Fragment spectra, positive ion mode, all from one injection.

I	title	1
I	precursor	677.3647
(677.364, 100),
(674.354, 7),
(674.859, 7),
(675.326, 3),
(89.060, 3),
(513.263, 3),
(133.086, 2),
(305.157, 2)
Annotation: Ion formula C36H49N6O7+; adduct and structure open. A better scan would help confirm this. It comes off at 4.5 min.

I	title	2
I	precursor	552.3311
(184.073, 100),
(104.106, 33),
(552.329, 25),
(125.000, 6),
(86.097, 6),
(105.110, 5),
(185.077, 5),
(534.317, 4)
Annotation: Tentatively the lipid LPC 18:2;O2 (C26H50NO9P, [M+H]+). (p = 0.91). It comes off at 5.2 min.
Assigned peaks: m/z 552.329 precursor; m/z 534.317 C26H49NO8P+ loss of H2O; m/z 184.073 C5H15NO4P+; m/z 125.000 C2H6O4P+; m/z 104.106 C5H14NO+; m/z 86.097 C5H12N+

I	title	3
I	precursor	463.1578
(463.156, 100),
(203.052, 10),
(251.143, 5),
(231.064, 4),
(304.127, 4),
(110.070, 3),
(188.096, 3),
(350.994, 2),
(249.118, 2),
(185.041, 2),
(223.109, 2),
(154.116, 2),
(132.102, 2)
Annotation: Ion formula probably C21H28NaO10+. (p = 0.78). It comes off at 3.3 min.
Assigned peaks: m/z 463.156 precursor; m/z 304.127 C15H21NaO5+•; m/z 251.143 C18H19O+; m/z 223.109 C14H16NaO+; m/z 203.052 C6H12NaO6+; m/z 185.041 C6H10NaO5+

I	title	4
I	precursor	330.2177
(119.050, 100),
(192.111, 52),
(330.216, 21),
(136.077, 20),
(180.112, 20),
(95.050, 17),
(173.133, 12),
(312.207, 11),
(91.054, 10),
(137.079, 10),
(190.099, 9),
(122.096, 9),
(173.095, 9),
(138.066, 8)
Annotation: Neutral losses: H2O to 312.207. Small ions: 138.066 C6H8N3O+, 122.096 C8H12N+, 95.050 C6H7O+, 91.054 C7H7+. It comes off at 4.6 min.

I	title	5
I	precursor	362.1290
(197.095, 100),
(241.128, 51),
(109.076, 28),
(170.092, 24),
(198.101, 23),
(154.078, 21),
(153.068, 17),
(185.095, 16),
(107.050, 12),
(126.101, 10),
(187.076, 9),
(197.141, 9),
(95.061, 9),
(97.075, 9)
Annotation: Small ions: 170.092 C7H12N3O2+, 109.076 C6H9N2+, 95.061 C5H7N2+. It comes off at 3.7 min.

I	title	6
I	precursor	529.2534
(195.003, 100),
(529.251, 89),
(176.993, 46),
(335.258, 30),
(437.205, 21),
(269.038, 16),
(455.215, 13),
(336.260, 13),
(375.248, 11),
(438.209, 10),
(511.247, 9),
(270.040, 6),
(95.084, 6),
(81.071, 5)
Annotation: Tentatively the lipid LPG 18:3 (C24H43O9P, [M+Na]+). (p = 0.53). It comes off at 6.7 min.
Assigned peaks: m/z 529.251 precursor; m/z 455.215 C21H37NaO7P+ loss of C3H6O2; m/z 437.205 C21H35NaO6P+ loss of C3H8O3; m/z 335.258 C21H35O3+; m/z 195.003 C3H9NaO6P+; m/z 176.993 C3H7NaO5P+

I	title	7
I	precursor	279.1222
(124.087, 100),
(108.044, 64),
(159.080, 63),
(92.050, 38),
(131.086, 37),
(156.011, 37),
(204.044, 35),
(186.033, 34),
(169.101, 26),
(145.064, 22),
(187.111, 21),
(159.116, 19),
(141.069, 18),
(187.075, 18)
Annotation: Ion formula probably C15H19O5+. It comes off at 3.4 min.

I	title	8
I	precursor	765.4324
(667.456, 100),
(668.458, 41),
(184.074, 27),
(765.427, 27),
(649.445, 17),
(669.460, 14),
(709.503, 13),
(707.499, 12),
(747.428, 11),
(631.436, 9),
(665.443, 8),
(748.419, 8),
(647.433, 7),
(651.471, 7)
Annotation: Ion formula probably C39H67NaO11P+. It comes off at 7.8 min.

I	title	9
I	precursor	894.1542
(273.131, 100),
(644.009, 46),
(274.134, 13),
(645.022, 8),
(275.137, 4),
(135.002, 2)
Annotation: C27H43N7O19P3S+; most likely C27H42N7O19P3S as [M+H]+. No structure assigned. Likely class: Fatty Acyls. (p = 0.74). It comes off at 3.3 min.

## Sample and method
Source given for the study: food metagenome
Mass spectrometer: maXis
Study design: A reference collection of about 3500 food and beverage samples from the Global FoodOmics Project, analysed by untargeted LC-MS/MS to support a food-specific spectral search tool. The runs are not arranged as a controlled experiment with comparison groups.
Extract: ethanol
Method: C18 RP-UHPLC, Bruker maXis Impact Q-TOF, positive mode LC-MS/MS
Material: food and beverage
Dataset: Global Foodomics dataset 3500
